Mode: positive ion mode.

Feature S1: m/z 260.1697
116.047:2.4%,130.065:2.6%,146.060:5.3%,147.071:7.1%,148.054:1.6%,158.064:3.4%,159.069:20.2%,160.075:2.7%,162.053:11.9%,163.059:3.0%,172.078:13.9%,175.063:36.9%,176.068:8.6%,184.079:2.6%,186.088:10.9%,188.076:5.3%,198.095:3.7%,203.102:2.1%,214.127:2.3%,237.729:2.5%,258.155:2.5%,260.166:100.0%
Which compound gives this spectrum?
Reads as calcium adduct ion (CaC15H26N+). Retention 206 s.

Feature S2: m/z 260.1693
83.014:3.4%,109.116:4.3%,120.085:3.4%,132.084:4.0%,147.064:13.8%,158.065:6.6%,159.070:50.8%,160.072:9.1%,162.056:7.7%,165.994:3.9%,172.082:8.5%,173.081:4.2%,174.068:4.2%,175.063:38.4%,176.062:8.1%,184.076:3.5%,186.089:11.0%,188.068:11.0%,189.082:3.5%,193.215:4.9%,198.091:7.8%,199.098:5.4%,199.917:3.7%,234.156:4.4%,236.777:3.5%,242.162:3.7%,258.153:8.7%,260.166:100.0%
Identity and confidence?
Reads as calcium adduct ion (CaC15H26N+). A better scan would help confirm this. Retention 189 s.

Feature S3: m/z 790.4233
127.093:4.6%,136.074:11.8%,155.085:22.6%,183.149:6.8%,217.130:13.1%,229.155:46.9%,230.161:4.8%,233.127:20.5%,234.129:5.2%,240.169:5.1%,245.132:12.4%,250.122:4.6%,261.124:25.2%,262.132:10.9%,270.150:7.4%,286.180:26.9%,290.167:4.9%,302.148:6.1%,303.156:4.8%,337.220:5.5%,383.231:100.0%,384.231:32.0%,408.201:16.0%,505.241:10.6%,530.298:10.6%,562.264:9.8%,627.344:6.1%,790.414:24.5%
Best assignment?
Tentative composition C41H56N7O9+. A better scan would help confirm this. Retention 183 s.
Structure candidates for C41H55N7O9 [M+H]+, most likely first: CCC(C)C(NC(=O)C1CCCN1C(=O)CNC(=O)C1CCCN1C(=O)C(Cc1ccccc1)NC(=O)C1CCCN1C(=O)C(N)Cc1ccc(O)cc1)C(=O)O, p=0.33 | not listed, p=0.67
Assigned peaks: 155.085 C12H11+ | 183.149 C10H19N2O+ | 217.130 C8H17N4O3+ | 229.155 C11H21N2O3+ | 233.127 C13H17N2O2+ | 245.132 C19H17+ | 250.122 C17H16NO+ | 261.124 C14H17N2O3+ | 290.167 C19H20N3+ | 790.414 precursor

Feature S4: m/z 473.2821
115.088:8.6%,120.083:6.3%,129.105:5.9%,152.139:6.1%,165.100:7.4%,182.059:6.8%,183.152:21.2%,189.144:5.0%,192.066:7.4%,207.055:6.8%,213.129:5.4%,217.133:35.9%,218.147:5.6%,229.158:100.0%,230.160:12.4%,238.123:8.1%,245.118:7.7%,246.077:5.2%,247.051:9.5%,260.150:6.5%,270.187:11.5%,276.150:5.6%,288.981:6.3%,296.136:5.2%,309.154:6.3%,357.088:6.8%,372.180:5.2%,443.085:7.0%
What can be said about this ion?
Tentative composition C25H37N4O5+. A better scan would help confirm this. Retention 167 s.
Structure candidates for C25H36N4O5 [M+H]+, most likely first: CCC(C)C(NC(=O)C1CCCN1C(=O)C(Cc1ccccc1)NC(=O)C1CCCN1)C(=O)O (in silico), p=0.12 | not listed, p=0.88
Assigned peaks: 115.088 C5H11N2O+ | 192.066 C10H10NO3+ | 207.055 C13H7N2O+ | 213.129 C15H17O+ | 217.133 C13H17N2O+ | 229.158 C16H21O+ | 238.123 C16H16NO+ | 245.118 C15H17O3+ | 246.077 C13H12NO4+ | 260.150 C12H22NO5+ | 270.187 C18H24NO+ | 309.154 C14H21N4O4+ | 372.180 C21H26NO5+

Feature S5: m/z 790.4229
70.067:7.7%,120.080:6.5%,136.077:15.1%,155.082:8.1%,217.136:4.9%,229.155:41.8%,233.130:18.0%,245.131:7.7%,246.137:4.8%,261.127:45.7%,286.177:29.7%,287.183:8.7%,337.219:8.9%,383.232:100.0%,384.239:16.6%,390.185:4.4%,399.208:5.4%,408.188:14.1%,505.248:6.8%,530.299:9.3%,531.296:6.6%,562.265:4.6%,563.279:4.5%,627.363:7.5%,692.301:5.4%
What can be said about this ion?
Likely CCC(C)C(NC(=O)C1CCCN1C(=O)CNC(=O)C1CCCN1C(=O)C(Cc1ccccc1)NC(=O)C1CCCN1C(=O)C(N)Cc1ccc(O)cc1)C(=O)O or a close isomer (C41H55N7O9, [M+H]+). Retention 181 s.
Structure candidates for C41H55N7O9 [M+H]+, most likely first: CCC(C)C(NC(=O)C1CCCN1C(=O)CNC(=O)C1CCCN1C(=O)C(Cc1ccccc1)NC(=O)C1CCCN1C(=O)C(N)Cc1ccc(O)cc1)C(=O)O, p=0.71 | not listed, p=0.29
Assigned peaks: 70.067 C4H8N+ | 120.080 C8H10N+ | 136.077 C8H10NO+ | 155.082 C7H11N2O2+ | 217.136 C13H17N2O+ | 229.155 C11H21N2O3+ | 246.137 C12H16N5O+ | 261.127 C19H17O+ | 692.301 C34H42N7O9+ (C7H14 lost)

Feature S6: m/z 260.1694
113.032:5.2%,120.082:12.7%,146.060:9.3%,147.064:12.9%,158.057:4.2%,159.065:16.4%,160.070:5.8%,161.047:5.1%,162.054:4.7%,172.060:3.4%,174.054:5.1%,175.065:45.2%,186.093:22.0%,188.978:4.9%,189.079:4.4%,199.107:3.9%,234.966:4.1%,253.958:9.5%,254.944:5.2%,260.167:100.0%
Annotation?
Reads as calcium adduct ion (CaC15H26N+). A better scan would help confirm this. Retention 179 s.

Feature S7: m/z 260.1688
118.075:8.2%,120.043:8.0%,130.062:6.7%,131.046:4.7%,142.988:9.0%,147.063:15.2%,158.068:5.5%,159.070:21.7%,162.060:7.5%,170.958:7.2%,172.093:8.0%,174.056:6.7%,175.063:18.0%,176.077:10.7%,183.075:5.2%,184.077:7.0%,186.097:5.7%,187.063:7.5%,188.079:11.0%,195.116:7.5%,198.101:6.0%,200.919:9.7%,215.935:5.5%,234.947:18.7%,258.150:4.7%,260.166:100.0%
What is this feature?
Reads as calcium adduct ion (CaC15H26N+). A better scan would help confirm this. Retention 175 s.

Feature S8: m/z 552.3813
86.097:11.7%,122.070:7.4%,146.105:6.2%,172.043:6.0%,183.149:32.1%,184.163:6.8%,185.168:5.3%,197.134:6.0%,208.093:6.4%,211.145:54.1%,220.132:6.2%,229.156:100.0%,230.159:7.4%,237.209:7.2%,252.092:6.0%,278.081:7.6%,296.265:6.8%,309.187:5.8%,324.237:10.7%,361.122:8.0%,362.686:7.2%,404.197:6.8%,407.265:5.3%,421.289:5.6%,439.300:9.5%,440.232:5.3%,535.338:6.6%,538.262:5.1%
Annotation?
Ion C28H50N5O6+, likely [M+H]+ of C28H49N5O6; structure open. A better scan would help confirm this. Retention 181 s.
Structure candidates for C28H49N5O6 [M+H]+, most likely first: CCC(C)C(N)C(=O)N1CCCC1C(=O)NC(C(=O)N1CCCC1C(=O)NC(C(=O)O)C(C)CC)C(C)CC (in silico), p=0.11 | CC(C)CC(N)C(=O)N1CCCC1C(=O)NC(CC(C)C)C(=O)N1CCCC1C(=O)NC(CC(C)C)C(=O)O, p=0.04 | not listed, p=0.85
Assigned peaks: 86.097 C5H12N+ | 122.070 C6H8N3+ | 183.149 C10H19N2O+ | 197.134 C15H17+ | 208.093 C6H14N3O5+ | 211.145 C11H19N2O2+ | 220.132 C13H18NO2+ | 237.209 C13H25N4+ | 252.092 C6H14N5O6+ | 278.081 C17H12NO3+ | 439.300 C27H39N2O3+

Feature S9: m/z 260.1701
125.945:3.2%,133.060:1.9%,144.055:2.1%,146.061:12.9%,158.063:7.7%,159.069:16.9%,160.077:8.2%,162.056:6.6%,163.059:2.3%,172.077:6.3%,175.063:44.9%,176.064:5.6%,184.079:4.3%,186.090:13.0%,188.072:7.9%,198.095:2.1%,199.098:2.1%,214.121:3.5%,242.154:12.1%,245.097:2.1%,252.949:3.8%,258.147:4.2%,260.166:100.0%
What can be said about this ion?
Reads as calcium adduct ion (CaC15H26N+). A better scan would help confirm this. Retention 195 s.

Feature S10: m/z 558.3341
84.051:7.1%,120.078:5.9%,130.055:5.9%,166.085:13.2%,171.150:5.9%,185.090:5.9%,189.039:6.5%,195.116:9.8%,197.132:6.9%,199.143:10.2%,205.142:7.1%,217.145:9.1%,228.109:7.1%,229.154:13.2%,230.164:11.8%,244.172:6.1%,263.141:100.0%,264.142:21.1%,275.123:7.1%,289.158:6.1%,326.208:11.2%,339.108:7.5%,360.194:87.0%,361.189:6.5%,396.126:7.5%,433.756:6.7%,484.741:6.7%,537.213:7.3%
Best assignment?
Ion C29H44N5O6+, likely [M+H]+ of C29H43N5O6; structure open. Class: Polypeptides. A better scan would help confirm this. Retention 168 s.
Assigned peaks: 120.078 C3H10N3O2+ | 171.150 C9H19N2O+ | 195.116 C15H15+ | 197.132 C15H17+ | 199.143 C10H19N2O2+ | 228.109 C8H14N5O3+ | 229.154 C11H21N2O3+ | 230.164 C14H20N3+ | 244.172 C16H22NO+ | 275.123 C11H19N2O6+ | 289.158 C21H21O+ | 360.194 C19H26N3O4+ | 361.189 C18H25N4O4+

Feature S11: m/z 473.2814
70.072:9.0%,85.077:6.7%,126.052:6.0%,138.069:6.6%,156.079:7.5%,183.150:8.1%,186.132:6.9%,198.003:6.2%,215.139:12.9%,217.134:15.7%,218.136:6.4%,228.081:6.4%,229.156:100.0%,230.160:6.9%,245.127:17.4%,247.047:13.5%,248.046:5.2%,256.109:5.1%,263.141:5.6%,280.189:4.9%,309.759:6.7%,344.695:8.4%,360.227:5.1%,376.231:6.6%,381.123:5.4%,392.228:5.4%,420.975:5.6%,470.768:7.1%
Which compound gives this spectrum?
Ion C25H37N4O5+, likely [M+H]+ of C25H36N4O5; structure open. A better scan would help confirm this. Retention 171 s.
Structure candidates for C25H36N4O5 [M+H]+, most likely first: CCC(C)C(NC(=O)C1CCCN1C(=O)C(Cc1ccccc1)NC(=O)C1CCCN1)C(=O)O (in silico), p=0.14 | not listed, p=0.86
Assigned peaks: 85.077 C4H9N2+ | 156.079 C11H10N+ | 183.150 C10H19N2O+ | 215.139 C10H19N2O3+ | 217.134 C13H17N2O+ | 228.081 C17H10N+ | 360.227 C20H30N3O3+

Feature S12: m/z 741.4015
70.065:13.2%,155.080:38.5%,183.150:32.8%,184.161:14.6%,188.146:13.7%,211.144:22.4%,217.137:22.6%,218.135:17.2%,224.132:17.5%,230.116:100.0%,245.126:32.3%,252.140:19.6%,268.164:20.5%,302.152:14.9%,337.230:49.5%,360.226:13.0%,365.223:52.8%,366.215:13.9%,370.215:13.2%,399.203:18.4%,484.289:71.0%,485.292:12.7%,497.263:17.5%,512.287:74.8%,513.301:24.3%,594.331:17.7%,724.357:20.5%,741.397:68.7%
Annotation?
Tentatively CCC(C)C(NC(=O)C1CCCN1C(=O)CNC(=O)C1CCCN1C(=O)C(N)Cc1ccccc1)C(=O)N1CCCC1C(=O)NC(CC(N)=O)C(=O)O or a related isomer (C36H52N8O9, [M+H]+). Retention 164 s.
Structure candidates for C36H52N8O9 [M+H]+, most likely first: CCC(C)C(NC(=O)C1CCCN1C(=O)CNC(=O)C1CCCN1C(=O)C(N)Cc1ccccc1)C(=O)N1CCCC1C(=O)NC(CC(N)=O)C(=O)O, p=0.61 | CC(C)CC(NC(=O)C1CCCN1C(=O)CNC(=O)C1CCCN1C(=O)C(N)Cc1ccccc1)C(=O)N1CCCC1C(=O)NC(CC(N)=O)C(=O)O (in silico), p=0.03 | not listed, p=0.36
Assigned peaks: 70.065 C4H8N+ | 183.150 C10H19N2O+ | 211.144 C11H19N2O2+ | 741.397 precursor

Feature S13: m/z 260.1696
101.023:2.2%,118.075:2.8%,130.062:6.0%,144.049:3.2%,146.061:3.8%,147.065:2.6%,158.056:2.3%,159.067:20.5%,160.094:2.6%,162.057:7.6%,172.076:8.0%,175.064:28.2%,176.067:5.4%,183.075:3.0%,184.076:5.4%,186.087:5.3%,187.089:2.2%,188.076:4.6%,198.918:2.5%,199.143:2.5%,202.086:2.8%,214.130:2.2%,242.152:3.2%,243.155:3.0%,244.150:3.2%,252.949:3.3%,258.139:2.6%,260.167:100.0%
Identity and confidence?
Reads as calcium adduct ion (CaC15H26N+). Retention 187 s.

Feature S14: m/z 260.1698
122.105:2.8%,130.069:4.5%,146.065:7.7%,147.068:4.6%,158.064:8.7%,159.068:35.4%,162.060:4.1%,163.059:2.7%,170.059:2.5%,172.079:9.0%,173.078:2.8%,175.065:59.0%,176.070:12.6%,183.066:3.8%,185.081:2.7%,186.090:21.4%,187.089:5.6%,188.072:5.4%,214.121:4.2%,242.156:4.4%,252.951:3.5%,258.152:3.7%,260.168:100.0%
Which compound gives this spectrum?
Reads as calcium adduct ion (CaC15H26N+). Retention 197 s.

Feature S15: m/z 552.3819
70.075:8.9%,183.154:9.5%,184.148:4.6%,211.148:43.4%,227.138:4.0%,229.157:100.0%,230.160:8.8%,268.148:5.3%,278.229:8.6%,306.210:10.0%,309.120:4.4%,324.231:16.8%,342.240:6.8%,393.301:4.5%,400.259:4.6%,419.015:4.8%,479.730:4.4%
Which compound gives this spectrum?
Ion C28H50N5O6+, likely [M+H]+ of C28H49N5O6; structure open. Retention 183 s.
Structure candidates for C28H49N5O6 [M+H]+, most likely first: CC(C)CC(N)C(=O)N1CCCC1C(=O)NC(CC(C)C)C(=O)N1CCCC1C(=O)NC(CC(C)C)C(=O)O, p=0.15 | CCC(C)C(N)C(=O)N1CCCC1C(=O)NC(C(=O)N1CCCC1C(=O)NC(C(=O)O)C(C)CC)C(C)CC (in silico), p=0.03 | not listed, p=0.82
Assigned peaks: 211.148 C16H19+ | 227.138 C11H19N2O3+ | 268.148 C9H22N3O6+ | 278.229 C14H32NO4+ | 306.210 C12H28N5O4+ | 309.120 C13H17N4O5+ | 324.231 C17H30N3O3+ | 400.259 C18H34N5O5+

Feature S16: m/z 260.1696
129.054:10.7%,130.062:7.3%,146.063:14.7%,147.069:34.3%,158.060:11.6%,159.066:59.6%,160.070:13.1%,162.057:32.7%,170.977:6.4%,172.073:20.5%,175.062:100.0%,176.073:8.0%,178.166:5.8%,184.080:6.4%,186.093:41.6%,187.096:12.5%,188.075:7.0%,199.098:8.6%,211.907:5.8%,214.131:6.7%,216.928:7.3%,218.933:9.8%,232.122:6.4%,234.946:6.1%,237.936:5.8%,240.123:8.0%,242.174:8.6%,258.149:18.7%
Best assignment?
Reads as calcium adduct ion (CaC15H26N+). Retention 185 s.

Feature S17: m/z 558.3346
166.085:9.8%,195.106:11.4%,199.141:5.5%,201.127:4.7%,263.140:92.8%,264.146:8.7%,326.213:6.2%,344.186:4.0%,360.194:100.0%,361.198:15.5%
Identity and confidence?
Tentative composition C29H44N5O6+. A better scan would help confirm this. Retention 165 s.
Structure candidates for C29H43N5O6 [M+H]+, most likely first: CC(C)C(N)C(=O)NC(C(=O)N1CCCC1C(=O)N1CCCC1C(=O)NC(Cc1ccccc1)C(=O)O)C(C)C, p=0.49 | not listed, p=0.51
Assigned peaks: 201.127 C14H17O+ | 326.213 C21H28NO2+ | 344.186 C20H26NO4+ | 360.194 C19H26N3O4+

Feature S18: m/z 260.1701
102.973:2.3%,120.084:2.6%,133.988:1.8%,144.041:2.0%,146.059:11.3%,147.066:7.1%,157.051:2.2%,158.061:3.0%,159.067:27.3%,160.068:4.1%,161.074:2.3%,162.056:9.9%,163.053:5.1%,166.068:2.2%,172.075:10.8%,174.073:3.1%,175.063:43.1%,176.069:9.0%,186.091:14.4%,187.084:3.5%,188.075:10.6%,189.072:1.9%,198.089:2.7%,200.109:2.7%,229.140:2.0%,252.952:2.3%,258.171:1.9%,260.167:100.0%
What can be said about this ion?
Reads as calcium adduct ion (CaC15H26N+). Retention 199 s.

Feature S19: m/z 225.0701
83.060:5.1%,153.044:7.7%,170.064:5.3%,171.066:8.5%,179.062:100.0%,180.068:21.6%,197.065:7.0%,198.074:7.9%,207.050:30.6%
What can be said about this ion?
Reads as calcium adduct ion (CaC9H15NO3+). A better scan would help confirm this. Retention 167 s.

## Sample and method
Organism: Pseudomonas aeruginosa
Mass spectrometer: microTOF LC
Extract: ethyl acetate/methanol
Genotype: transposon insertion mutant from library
Strain: PA14
Project: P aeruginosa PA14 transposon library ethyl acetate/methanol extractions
Tags: proteomics
